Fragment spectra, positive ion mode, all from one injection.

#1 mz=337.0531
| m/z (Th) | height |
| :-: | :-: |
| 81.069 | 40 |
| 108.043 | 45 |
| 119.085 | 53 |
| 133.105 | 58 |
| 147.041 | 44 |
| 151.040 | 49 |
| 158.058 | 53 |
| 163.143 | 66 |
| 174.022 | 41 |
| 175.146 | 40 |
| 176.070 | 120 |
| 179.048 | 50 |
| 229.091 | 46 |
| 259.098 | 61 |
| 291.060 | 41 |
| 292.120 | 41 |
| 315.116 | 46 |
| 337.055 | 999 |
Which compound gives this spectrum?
Composition C13H14NaO9+; not identified further. This ion alone may not settle the call. RT 0.7 min.

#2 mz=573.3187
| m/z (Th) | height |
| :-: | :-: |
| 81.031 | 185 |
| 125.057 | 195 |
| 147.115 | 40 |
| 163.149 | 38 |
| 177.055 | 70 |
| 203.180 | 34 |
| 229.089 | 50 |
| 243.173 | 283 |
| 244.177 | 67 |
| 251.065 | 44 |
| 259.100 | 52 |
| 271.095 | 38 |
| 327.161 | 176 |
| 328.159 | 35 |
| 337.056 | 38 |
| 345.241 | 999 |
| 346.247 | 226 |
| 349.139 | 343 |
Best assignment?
Assigned ions: 349.139 C20H22NaO4+, 243.173 C15H24NaO+. Ion formula probably C34H46NaO6+. Confidence 0.57. RT 0.7 min.

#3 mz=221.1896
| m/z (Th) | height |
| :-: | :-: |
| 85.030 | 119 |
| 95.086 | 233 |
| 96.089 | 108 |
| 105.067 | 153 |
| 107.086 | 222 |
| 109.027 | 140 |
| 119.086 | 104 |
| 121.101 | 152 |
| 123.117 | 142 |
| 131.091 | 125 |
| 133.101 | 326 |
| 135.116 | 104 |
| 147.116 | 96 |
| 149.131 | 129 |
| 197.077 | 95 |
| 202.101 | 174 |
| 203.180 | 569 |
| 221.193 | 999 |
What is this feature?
Mass differences fit H2O to 203.180. Small ions: 133.101 C10H13+, 123.117 C9H15+, 121.101 C9H13+, 107.086 C8H11+, 95.086 C7H11+. RT 0.7 min.

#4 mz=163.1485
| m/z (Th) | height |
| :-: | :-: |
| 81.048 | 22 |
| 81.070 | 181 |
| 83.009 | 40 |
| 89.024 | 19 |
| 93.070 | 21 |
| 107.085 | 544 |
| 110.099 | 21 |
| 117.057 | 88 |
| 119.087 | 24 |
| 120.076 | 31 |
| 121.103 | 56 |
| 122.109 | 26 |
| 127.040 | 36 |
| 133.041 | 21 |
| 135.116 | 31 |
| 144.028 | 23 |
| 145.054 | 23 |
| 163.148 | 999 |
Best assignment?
Composition C12H19+; not identified further. This scan alone may not settle the call. Confidence 0.98. RT 0.7 min.

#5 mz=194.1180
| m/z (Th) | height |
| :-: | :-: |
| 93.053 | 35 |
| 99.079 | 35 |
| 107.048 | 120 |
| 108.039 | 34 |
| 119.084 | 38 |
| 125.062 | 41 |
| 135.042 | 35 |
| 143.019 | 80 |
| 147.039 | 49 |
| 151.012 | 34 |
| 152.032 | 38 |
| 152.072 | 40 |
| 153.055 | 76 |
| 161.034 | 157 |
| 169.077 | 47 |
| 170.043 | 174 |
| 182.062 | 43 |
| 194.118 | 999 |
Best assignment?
Ion formula probably C11H16NO2+. RT 0.8 min.

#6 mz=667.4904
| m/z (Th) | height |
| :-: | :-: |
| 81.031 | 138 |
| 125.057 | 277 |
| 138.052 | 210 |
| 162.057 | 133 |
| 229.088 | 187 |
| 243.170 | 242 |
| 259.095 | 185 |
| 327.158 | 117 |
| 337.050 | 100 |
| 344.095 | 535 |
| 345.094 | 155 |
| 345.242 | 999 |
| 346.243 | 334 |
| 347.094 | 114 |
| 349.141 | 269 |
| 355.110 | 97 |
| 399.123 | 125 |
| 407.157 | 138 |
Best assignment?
Ion formula probably C40H68NaO6+. This scan alone may not settle the call. Confidence 0.71. RT 0.8 min.

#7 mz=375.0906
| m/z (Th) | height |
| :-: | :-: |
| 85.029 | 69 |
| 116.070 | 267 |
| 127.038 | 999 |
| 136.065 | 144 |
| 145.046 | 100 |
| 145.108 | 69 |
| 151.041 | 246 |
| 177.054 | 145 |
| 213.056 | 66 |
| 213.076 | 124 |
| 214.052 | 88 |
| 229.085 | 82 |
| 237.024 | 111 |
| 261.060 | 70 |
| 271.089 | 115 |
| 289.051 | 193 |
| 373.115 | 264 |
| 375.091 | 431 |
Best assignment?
Ion formula probably C15H19O11+. This scan alone may not settle the call. Confidence 0.57. RT 0.9 min.

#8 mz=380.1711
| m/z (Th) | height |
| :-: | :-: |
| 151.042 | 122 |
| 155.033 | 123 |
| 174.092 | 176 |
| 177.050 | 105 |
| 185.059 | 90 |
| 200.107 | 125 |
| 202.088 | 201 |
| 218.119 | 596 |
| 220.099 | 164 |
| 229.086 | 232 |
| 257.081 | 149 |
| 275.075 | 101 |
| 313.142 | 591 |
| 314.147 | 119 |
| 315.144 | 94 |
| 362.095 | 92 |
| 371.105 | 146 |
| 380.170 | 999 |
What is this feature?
Mass differences fit C6H10O5 to 218.119, C6H12O6 to 200.107. RT 0.9 min.

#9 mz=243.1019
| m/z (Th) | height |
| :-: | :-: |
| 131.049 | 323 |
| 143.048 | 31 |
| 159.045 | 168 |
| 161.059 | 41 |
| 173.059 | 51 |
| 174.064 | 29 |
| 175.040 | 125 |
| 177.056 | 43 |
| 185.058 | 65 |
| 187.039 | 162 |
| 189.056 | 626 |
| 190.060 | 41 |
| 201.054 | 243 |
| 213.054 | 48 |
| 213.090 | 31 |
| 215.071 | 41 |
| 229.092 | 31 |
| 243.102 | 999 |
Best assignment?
C15H15O3+; most likely C15H14O3 as [M+H]+. No structure assigned. This scan alone may not settle the call. Confidence 0.74. RT 1.0 min.

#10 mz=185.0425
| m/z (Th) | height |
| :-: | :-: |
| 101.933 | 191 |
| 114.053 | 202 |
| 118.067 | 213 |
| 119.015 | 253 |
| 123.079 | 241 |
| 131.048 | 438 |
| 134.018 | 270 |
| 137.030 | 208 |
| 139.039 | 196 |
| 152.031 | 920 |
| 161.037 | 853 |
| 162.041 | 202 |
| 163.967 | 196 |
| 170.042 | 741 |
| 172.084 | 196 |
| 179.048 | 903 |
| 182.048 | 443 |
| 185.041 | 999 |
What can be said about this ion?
No annotation. RT 1.0 min.

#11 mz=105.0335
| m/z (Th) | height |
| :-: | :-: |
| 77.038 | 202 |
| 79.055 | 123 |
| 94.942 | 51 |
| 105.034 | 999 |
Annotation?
C7H5O+; most likely C7H4O as [M+H]+. No structure assigned. Confidence 0.74. RT 1.0 min.

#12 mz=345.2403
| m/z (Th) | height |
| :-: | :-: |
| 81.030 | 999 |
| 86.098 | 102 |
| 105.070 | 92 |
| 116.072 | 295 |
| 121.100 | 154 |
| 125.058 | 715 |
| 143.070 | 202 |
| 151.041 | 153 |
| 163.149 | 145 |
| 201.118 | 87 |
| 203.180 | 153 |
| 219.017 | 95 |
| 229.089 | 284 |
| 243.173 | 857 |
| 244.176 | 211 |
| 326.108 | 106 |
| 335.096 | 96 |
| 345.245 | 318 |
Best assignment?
Small ions: 163.149 C12H19+, 143.070 C7H11O3+, 105.070 C8H9+. RT 1.0 min.

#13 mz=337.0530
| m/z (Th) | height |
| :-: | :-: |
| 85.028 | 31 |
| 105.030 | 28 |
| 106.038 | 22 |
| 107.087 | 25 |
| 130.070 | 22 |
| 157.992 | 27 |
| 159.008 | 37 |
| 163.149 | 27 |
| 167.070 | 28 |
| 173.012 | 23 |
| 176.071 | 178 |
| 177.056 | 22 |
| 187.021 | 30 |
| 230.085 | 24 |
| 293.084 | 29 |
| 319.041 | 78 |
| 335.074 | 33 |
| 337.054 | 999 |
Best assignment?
Ion formula probably C13H14NaO9+. This scan alone may not settle the call. RT 1.1 min.

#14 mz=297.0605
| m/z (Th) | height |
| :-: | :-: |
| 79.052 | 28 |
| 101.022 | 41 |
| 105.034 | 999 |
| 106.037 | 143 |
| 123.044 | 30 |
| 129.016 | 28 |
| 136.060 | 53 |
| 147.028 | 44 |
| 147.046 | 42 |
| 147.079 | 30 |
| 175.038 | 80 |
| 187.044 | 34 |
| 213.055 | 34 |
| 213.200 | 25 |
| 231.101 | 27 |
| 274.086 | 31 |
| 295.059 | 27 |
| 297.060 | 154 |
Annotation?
Ion formula probably C13H13O8+. This scan alone may not settle the call. Confidence 0.70. RT 1.1 min.

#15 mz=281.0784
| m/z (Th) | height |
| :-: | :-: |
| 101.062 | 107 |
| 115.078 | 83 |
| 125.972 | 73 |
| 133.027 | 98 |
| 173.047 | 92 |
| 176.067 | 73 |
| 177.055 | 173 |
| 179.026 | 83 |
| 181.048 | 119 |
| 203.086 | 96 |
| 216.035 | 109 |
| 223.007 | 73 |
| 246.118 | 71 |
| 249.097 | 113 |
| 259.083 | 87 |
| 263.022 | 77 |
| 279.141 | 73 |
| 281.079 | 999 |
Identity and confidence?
Fragments: 181.048 C7H10NaO4+, 177.055 C10H9O3+, 133.027 C6H6NaO2+. Ion formula probably C15H14NaO4+. RT 1.1 min.

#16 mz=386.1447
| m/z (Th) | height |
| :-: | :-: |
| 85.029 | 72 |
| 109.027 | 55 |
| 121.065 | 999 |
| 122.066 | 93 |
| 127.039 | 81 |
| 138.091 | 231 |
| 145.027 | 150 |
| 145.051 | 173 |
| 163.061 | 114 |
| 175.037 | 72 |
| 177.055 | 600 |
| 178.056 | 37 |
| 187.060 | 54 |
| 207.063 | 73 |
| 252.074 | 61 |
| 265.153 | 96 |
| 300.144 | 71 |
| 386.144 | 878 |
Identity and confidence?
C17H24NO9+; most likely C17H23NO9 as [M+H]+. No structure assigned. Confidence 0.90. RT 1.1 min.
Candidates for C17H23NO9 [M+H]+, with the chance of each: NCCc1ccc(OC2OC(COC(=O)CC(=O)O)C(O)C(O)C2O)cc1 (in silico), p=21% | none of these, p=79%

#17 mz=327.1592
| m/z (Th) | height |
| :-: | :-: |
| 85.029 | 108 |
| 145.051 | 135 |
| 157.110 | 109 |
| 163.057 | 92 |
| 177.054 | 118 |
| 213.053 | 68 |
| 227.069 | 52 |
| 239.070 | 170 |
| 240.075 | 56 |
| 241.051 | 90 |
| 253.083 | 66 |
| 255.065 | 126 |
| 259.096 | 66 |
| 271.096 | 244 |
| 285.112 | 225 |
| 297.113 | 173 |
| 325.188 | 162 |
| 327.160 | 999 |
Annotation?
Mass differences fit C3H6 to 285.112, C4H8 to 271.096, C5H8 to 259.096. RT 1.2 min.

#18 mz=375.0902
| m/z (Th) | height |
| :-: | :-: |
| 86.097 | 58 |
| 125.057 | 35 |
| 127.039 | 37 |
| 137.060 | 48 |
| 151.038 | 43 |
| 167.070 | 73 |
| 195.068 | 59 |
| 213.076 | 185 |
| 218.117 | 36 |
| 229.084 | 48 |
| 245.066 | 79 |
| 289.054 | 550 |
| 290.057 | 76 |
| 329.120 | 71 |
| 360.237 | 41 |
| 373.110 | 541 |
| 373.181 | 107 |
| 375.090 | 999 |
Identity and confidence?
Small ions: 137.060 C8H9O2+, 127.039 C6H7O3+. RT 1.3 min.

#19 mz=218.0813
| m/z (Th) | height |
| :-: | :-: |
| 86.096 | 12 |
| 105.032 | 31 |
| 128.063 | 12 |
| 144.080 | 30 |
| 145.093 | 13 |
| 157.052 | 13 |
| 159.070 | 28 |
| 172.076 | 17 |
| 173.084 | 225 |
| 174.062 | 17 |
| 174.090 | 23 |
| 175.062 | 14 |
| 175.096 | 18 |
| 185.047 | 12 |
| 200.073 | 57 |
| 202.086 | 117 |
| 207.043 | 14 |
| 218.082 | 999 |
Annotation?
Composition C12H12NO3+; not identified further. This scan alone may not settle the call. RT 1.3 min.

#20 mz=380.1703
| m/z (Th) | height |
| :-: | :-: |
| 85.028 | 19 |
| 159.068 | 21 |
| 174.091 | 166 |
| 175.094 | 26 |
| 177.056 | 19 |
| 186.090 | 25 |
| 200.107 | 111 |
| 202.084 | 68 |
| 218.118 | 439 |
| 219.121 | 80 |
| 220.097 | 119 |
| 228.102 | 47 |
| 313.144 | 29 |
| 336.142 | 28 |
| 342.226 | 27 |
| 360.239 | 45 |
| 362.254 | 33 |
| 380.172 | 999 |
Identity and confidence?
Fragments: 220.097 C12H14NO3+, 218.118 C13H16NO2+, 174.091 C11H12NO+. C19H26NO7+; most likely C19H25NO7 as [M+H]+. No structure assigned. Confidence 0.77. RT 1.3 min.

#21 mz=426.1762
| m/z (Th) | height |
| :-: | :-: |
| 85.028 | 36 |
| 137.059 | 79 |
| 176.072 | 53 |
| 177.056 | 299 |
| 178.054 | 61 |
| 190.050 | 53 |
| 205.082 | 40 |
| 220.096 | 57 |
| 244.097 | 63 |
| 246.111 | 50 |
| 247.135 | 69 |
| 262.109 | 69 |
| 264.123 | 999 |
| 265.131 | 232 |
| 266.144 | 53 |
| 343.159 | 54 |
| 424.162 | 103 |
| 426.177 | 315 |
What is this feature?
Fragments: 264.123 C14H18NO4+, 244.097 C14H14NO3+, 190.050 C10H8NO3+, 137.059 C8H9O2+. C20H28NO9+; most likely C20H27NO9 as [M+H]+. No structure assigned. Confidence 0.72. RT 1.4 min.

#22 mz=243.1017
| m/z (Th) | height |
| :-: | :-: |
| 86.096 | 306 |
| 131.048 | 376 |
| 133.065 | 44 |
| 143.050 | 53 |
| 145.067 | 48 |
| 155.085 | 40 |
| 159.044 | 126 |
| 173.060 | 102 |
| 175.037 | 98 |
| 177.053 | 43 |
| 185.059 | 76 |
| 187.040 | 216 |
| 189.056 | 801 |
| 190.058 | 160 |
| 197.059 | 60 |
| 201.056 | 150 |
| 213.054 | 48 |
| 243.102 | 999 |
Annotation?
Small ions: 155.085 C12H11+, 86.096 C5H12N+. Often a marker: 86.096 (leucine or isoleucine immonium); isomers are possible. RT 1.6 min.

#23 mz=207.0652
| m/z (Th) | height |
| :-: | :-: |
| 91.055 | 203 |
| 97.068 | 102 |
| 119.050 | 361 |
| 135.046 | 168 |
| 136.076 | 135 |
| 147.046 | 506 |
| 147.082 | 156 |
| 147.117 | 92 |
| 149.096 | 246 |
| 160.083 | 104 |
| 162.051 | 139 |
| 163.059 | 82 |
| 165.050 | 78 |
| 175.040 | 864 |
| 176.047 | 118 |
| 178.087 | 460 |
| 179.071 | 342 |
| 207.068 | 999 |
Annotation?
Mass differences fit CH4O to 175.040. Small ions: 91.055 C7H7+. Often a marker: 91.055 (benzyl or tropylium); isomers are possible. RT 1.6 min.

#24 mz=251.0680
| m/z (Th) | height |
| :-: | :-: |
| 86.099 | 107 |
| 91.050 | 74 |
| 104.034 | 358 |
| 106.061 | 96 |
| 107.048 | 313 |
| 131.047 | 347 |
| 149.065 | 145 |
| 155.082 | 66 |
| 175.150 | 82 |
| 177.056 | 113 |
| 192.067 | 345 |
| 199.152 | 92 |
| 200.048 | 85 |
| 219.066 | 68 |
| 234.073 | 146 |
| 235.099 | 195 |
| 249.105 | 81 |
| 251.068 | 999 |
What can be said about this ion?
Ion formula probably C14H12NaO3+. This scan alone may not settle the call. RT 1.6 min.

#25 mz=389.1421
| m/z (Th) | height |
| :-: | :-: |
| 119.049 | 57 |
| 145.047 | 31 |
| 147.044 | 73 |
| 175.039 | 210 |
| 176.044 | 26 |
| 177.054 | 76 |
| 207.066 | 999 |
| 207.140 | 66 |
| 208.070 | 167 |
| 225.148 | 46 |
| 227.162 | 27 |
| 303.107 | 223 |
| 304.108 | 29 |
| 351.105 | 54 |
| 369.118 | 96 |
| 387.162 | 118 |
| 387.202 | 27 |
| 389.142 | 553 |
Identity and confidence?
C15H26NaO10+; most likely C15H26O10 as [M+Na]+. No structure assigned. This scan alone may not settle the call. Confidence 0.76. RT 1.7 min.

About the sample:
Sample origin: Citrus sinensis
Acquired on: maXis 4G
Preparation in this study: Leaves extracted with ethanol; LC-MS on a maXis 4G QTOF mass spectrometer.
Material: leaf
Method: maXis 4G LC-MS
Extract: ethanol
Project: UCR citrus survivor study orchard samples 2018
